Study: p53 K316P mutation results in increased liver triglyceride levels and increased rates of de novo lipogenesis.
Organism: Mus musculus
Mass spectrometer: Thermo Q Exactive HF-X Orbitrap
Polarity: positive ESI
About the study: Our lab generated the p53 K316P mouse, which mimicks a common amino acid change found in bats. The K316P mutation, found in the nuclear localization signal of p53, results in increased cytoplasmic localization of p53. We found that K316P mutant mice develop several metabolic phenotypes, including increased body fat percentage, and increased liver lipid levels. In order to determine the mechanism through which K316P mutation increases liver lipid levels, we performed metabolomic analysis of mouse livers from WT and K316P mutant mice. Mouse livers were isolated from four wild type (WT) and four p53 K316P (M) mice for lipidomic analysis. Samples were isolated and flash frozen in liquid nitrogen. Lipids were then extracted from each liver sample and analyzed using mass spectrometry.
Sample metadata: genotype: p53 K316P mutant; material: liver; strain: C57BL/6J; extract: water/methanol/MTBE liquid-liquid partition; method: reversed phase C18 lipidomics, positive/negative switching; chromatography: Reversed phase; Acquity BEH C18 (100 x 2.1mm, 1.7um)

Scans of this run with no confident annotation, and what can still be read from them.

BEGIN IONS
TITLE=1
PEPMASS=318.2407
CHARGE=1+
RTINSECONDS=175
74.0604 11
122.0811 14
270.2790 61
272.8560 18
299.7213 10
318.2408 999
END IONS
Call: Ion formula C18H33NNaO2+; adduct and structure open. Another ion of the same compound would help confirm this.

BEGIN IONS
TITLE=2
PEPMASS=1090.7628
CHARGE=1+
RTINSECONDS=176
86.0970 255 C5H12N+
100.1127 576 C6H14N+
114.0918 475 C6H12NO+
128.1075 252 C7H14NO+
142.0865 839 C7H12NO2+
156.1023 609 C8H14NO2+
171.1496 252 C9H19N2O+
199.1444 703 C10H19N2O2+
210.1490 250 C12H20NO2+
215.7658 267
224.1649 999 C13H22NO2+
228.1349 210 C10H18N3O3+
269.1863 128 C14H25N2O3+
270.1817 348 C13H24N3O3+
298.2130 389 C15H28N3O3+
323.2330 265
326.2436 127
341.2201 233
355.2343 136
397.2800 304
425.3137 522
454.2993 132
468.3177 175
524.3780 150
567.3895 257
581.3992 216
694.4903 248
1090.7491 195
END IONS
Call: Ion C55H100N11O11+, likely [M+H]+ of C55H99N11O11; structure open. Confidence 0.78.
Ranked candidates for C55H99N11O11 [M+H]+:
  CCC1NC(=O)CN(C)C(=O)C(C(C)C)N(C)C(=O)C(CC(C)C)N(C)C(=O)C(CC(C)C)N(C)C(=O)C(C)NC(=O)C(C)NC(=O)C(CC(C)C)N(C)C(=O)C(C(C)C)NC(=O)C(CC(C)C)N(C)C(=O)CN(C)C1=O (17%)
  something else (83%)

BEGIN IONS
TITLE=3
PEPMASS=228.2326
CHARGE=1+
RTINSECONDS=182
69.0706 7 C5H9+
71.0862 10 C5H11+
74.0607 14 C3H8NO+
81.0706 7 C6H9+
83.0862 10 C6H11+
85.1018 5 C6H13+
88.0763 61 C4H10NO+
95.0861 14 C7H11+
97.1018 7 C7H13+
102.0919 35 C5H12NO+
109.1014 10 C8H13+
116.1072 12 C6H14NO+
175.1482 12
193.1590 5
215.7806 8
228.2324 999 C14H30NO+ (precursor)
END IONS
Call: Likely Tetradecanamide, CCCCCCCCCCCCCC(N)=O or a close isomer (C14H29NO, [M+H]+). Class: Fatty Acyls. Confidence 0.88.
Ranked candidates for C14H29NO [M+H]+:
  Tetradecanamide, CCCCCCCCCCCCCC(N)=O (88%)
  something else (12%)

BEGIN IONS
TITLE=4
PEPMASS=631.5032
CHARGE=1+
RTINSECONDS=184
89.0603 12
194.1163 10 C9H17NNaO2+
215.1254 47 C9H20NaO4+
215.1519 25 C12H20N2Na+
250.1425 19 C12H21NNaO3+
318.2395 46
334.2377 36
336.2479 19
350.2303 66 C18H33NNaO4+
384.1400 10
620.7683 9
631.5029 999 C36H68N2NaO5+ (precursor)
END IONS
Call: Best ion formula, uncertain: C36H68N2NaO5+. Confidence 0.70.

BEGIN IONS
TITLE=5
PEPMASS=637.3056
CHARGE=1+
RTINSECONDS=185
57.0706 119 C4H9+
83.0495 49 C5H7O+
147.1172 99 C11H15+
184.0732 44
215.1759 105
239.0467 58 C11H12O4P+
337.0241 353 C11H15O8P2+
393.0861 297 C15H23O8P2+
469.1170 143
525.1805 499 C25H35O8P2+
581.2432 999 C29H43O8P2+
637.3043 155 C33H51O8P2+ (precursor)
END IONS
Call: Best ion formula, uncertain: C33H51O8P2+. Class: Organic phosphoric acids and derivatives. Confidence 0.77.

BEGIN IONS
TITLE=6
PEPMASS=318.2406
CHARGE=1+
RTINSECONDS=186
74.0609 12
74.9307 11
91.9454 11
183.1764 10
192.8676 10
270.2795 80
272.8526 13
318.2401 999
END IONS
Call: Ion formula C18H33NNaO2+; adduct and structure open. Another ion of the same compound would help confirm this.

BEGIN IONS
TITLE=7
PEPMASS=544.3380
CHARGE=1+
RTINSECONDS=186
62.9091 50
86.0968 346 C5H12N+
104.1073 89 C5H14NO+
146.9818 999 C2H5NaO4P+
184.0734 943
215.1813 260
215.2069 103
302.2087 72
339.2890 533 C19H40NaO3+
457.4844 57
485.2657 508 C23H43NaO7P+
544.3444 174 C26H52NNaO7P+ (precursor)
END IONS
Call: Best ion formula, uncertain: C26H52NNaO7P+. Class: Glycerophospholipids. Confidence 0.81.

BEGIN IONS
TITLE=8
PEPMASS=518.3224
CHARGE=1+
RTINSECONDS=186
60.9765 119
86.0970 284 C5H12N+
95.0859 59 C7H11+
104.1072 366 C5H14NO+
114.9457 49
146.9818 999 C2H5NaO4P+
162.0908 45
184.0732 193
210.1092 53
214.7787 182
214.8048 303
238.1411 767 C11H21NNaO3+
239.1443 454 C17H19O+
247.1686 57
313.2738 562 C19H37O3+
335.8779 52
459.2490 812 C21H41NaO7P+
518.3209 212 C24H50NNaO7P+ (precursor)
END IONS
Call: Ion C24H50NNaO7P+, likely [M+Na]+ of C24H50NO7P; structure open. Class: Glycerophospholipids. Confidence 0.98.

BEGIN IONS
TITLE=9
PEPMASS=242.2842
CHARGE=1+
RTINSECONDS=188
142.1591 32 C9H20N+
184.2061 8 C12H26N+
186.2218 19 C12H28N+
242.2842 999 C16H36N+ (precursor)
END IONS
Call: Likely Tetrabutylammonium, CCCC[N+](CCCC)(CCCC)CCCC or a close isomer (C16H36N, [M]+). Class: Organonitrogen compounds. Confidence 0.88.
Ranked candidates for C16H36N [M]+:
  Tetrabutylammonium, CCCC[N+](CCCC)(CCCC)CCCC (48%)
  something else (52%)

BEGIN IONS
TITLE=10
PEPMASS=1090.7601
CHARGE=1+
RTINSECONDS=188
86.0969 229 C5H12N+
100.1124 538 C6H14N+
114.0917 497 C6H12NO+
128.1071 284 C7H14NO+
142.0863 834 C7H12NO2+
156.1018 463 C8H14NO2+
171.1492 254 C9H19N2O+
199.1442 628 C10H19N2O2+
210.1487 199
214.9147 172
214.9410 154
224.1643 999
228.1337 196 C8H16N6O2+•
269.1850 147 C10H21N8O+
270.1816 216 C13H24N3O3+
298.2125 377
323.2338 316 C18H31N2O3+
341.2183 297
355.2325 185
368.2904 136
397.2825 258
425.3130 595
454.2997 153
524.3827 183
567.3879 184
581.4031 187
694.4860 276
1090.7738 196 C55H100N11O11+ (precursor)
END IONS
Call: Ion C55H100N11O11+, likely [M+H]+ of C55H99N11O11; structure open. Confidence 0.78.
Ranked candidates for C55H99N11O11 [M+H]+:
  CCC1NC(=O)CN(C)C(=O)C(C(C)C)N(C)C(=O)C(CC(C)C)N(C)C(=O)C(CC(C)C)N(C)C(=O)C(C)NC(=O)C(C)NC(=O)C(CC(C)C)N(C)C(=O)C(C(C)C)NC(=O)C(CC(C)C)N(C)C(=O)CN(C)C1=O (17%)
  something else (83%)

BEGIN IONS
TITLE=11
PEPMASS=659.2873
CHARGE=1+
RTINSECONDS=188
57.0705 20 C4H9+
60.9738 34
61.0584 19
71.0862 27 C5H11+
85.1015 23 C6H13+
88.0352 18
89.0602 72
131.0710 21 C6H11O3+
133.0863 31
253.2305 19
659.2870 999 C33H50NaO8P2+ (precursor)
END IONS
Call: Tentatively CC(C)(C)c1ccc(OP2(=O)OCC3(CO2)COP(=O)(Oc2ccc(C(C)(C)C)cc2C(C)(C)C)OC3)c(C(C)(C)C)c1 (C33H50O8P2, [M+Na]+). Another ion of the same compound would help confirm this. Confidence 0.60.

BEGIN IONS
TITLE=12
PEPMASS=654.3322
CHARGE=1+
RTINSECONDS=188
60.9687 126
89.0594 67
253.8114 68
261.2184 71
302.2090 135
337.0257 125 C11H15O8P2+
393.0860 241 C15H23O8P2+
525.1782 381
581.2430 999 C29H43O8P2+
637.3046 539
END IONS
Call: Tentatively CC(C)(C)c1ccc(OP2(=O)OCC3(CO2)COP(=O)(Oc2ccc(C(C)(C)C)cc2C(C)(C)C)OC3)c(C(C)(C)C)c1 (C33H50O8P2, [M+NH4]+). Confidence 0.63.
Ranked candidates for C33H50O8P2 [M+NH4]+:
  CC(C)(C)c1ccc(OP2(=O)OCC3(CO2)COP(=O)(Oc2ccc(C(C)(C)C)cc2C(C)(C)C)OC3)c(C(C)(C)C)c1 (63%)
  something else (37%)

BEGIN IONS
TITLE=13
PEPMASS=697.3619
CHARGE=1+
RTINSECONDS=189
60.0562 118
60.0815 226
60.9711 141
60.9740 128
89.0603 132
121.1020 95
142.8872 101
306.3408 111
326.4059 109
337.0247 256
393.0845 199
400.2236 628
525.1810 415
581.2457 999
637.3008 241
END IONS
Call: Fragments with one fitting formula: 121.1020 C9H13+, 89.0603 C4H9O2+, 60.0815 C3H10N+. No formula scored well. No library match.

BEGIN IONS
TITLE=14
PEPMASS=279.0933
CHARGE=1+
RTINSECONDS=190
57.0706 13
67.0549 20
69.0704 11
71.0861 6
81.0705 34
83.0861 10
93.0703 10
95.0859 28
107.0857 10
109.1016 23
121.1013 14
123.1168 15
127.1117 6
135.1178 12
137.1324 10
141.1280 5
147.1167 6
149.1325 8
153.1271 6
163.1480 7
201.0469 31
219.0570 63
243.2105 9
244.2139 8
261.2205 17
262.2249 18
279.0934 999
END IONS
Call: Ion formula C18H16OP+; adduct and structure open.

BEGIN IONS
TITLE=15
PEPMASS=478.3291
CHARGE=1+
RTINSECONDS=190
57.0706 22 C4H9+
71.0735 28
71.0862 23 C5H11+
81.0702 11
83.0861 11
85.1016 16
86.0969 411 C5H12N+
95.0860 21 C7H11+
109.1015 12
123.1170 8
125.0000 79 C2H6O4P+
163.0154 128 C5H8O4P+
181.0262 44 C5H10O5P+
184.0732 37 C5H15NO4P+
239.2369 10
283.2629 18 C18H35O2+
419.2555 144 C21H40O6P+
478.3290 999 C24H49NO6P+ (precursor)
END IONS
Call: Probably LPC 16:0, C24H50NO7P, as [M+H-H2O]+. Confidence 0.82.

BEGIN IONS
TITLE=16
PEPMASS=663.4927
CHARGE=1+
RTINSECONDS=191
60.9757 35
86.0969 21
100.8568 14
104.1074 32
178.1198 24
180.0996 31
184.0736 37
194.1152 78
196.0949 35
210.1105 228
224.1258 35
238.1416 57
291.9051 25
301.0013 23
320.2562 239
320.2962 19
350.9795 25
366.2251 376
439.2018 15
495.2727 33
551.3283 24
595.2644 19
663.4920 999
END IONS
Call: Fragments with one fitting formula: 104.1074 C5H14NO+, 86.0969 C5H12N+. Ranked ion formulas (unconfirmed): C36H68N2NaO7+ 0.13. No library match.

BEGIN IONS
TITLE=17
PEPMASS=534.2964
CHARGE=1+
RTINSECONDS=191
60.0816 34
86.0971 235 C5H12N+
104.1075 999 C5H14NO+
162.9562 47 C2H5KO4P+
184.0732 73
475.2228 244 C21H41KO7P+
534.2947 52 C24H50KNO7P+ (precursor)
END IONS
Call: Probably LPC 16:0, C24H50NO7P, as [M+K]+. Confidence 0.82.

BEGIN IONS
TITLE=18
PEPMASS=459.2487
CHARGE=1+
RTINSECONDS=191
57.0707 25 C4H9+
60.9730 9
71.0863 27 C5H11+
81.0707 14
83.0864 11
85.1018 19 C6H13+
95.0859 15 C7H11+
109.1017 9
146.9819 367 C2H5NaO4P+
164.9930 8
176.9924 11
257.2459 9
313.2740 250 C19H37O3+
335.2578 9
415.2229 34 C19H37NaO6P+
459.2486 999 C21H41NaO7P+ (precursor)
END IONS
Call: Best ion formula, uncertain: C21H41NaO7P+. Confidence 0.59.
Ranked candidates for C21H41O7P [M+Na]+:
  CCCCCCCCCCCCCCCC(=O)OCC(O)COP1(=O)OCCO1 (in silico) (12%)
  something else (88%)

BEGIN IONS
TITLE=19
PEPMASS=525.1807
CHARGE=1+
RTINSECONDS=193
57.0706 147 C4H9+
83.0497 208 C5H7O+
91.0547 53 C7H7+
141.0701 93 C11H9+
147.1169 29
159.0806 77 C11H11O+
169.0758 51
175.0151 26
184.0735 102 C9H12O4+•
185.0768 49
186.0777 36
215.1507 38
221.0364 20
227.0468 80 C10H12O4P+
239.0467 270 C11H12O4P+
283.1081 26
295.1085 27
313.1193 16
337.0236 272 C11H15O8P2+
393.0872 55 C15H23O8P2+
413.0545 165 C17H19O8P2+
469.1178 720 C21H27O8P2+
525.1804 999 C25H35O8P2+ (precursor)
END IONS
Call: Ion C25H35O8P2+, likely [M+H]+ of C25H34O8P2; structure open. Confidence 0.80.
Ranked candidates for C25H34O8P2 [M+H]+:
  CC(C)(C)c1ccc(OP2(=O)OCC3(CO2)COP(=O)(Oc2ccc(C(C)(C)C)cc2)OC3)cc1 (in silico) (9%)
  CC(C)(C)c1ccccc1OP1(=O)OCC2(CO1)COP(=O)(Oc1ccccc1C(C)(C)C)OC2 (in silico) (4%)
  something else (87%)
